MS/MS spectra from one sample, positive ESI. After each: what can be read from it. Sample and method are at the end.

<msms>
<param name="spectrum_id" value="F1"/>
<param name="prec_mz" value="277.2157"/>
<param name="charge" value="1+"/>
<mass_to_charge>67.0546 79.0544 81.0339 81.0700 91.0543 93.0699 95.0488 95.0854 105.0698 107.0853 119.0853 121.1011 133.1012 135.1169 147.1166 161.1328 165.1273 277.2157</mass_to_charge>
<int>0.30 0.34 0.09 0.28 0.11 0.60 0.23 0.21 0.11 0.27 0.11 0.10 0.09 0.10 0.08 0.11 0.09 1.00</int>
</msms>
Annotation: A weak lead: FA 18:3;O, C18H30O3, [M+H-H2O]+. Retention time: 398 s.
Peak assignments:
67.0546 = C5H7+
79.0544 = C6H7+ (C12H22O2 lost)
81.0339 = C5H5O+ (C13H24O lost)
81.0700 = C6H9+ (C12H20O2 lost)
91.0543 = C7H7+ (C11H22O2 lost)
93.0699 = C7H9+ (C11H20O2 lost)
95.0488 = C6H7O+ (C12H22O lost)
95.0854 = C7H11+ (C11H18O2 lost)
105.0698 = C8H9+ (C10H20O2 lost)
107.0853 = C8H11+ (C10H18O2 lost)
119.0853 = C9H11+ (C9H18O2 lost)
121.1011 = C9H13+ (C9H16O2 lost)
133.1012 = C10H13+ (C8H16O2 lost)
135.1169 = C10H15+ (C8H14O2 lost)
147.1166 = C11H15+ (C7H14O2 lost)
161.1328 = C12H17+ (C6H12O2 lost)
165.1273 = C11H17O+ (C7H12O lost)
277.2157 = precursor

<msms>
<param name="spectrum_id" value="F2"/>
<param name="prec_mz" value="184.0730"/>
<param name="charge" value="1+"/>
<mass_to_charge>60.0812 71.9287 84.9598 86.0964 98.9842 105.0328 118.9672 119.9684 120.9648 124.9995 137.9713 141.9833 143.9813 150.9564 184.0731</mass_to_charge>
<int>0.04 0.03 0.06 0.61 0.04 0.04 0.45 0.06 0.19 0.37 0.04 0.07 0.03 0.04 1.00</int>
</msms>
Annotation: Tentatively Phosphocholine, C[N+](C)(C)CCOP(=O)([O-])O (C5H15NO4P, [M]+). Likely class: Organonitrogen compounds. Retention time: 442 s.
Ranked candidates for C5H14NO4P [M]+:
Phosphocholine, C[N+](C)(C)CCOP(=O)([O-])O: 0.62
something else: 0.38
Peak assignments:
60.0812 = C3H10N+ (C2H5O4P lost)
86.0964 = C5H12N+ (H3PO4 lost)
98.9842 = H4O4P+ (C5H11N lost)
124.9995 = C2H6O4P+ (C3H9N lost)
184.0731 = precursor

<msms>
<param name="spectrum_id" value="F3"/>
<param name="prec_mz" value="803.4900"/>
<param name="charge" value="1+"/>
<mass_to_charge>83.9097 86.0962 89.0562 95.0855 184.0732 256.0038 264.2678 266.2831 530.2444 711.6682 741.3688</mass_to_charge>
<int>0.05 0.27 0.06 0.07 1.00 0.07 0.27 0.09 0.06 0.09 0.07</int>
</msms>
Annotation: Small ions: 95.0855 C7H11+, 86.0962 C5H12N+. Retention time: 500 s.

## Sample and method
Species: Homo sapiens
MS platform: Q Exactive
Extract: ethanol-water (9:1)
Treatment: sleep restriction/sleep loss
Material: stool
Method: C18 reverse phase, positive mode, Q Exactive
Time: visit 1
Study: ONR Primary - Stool
Repository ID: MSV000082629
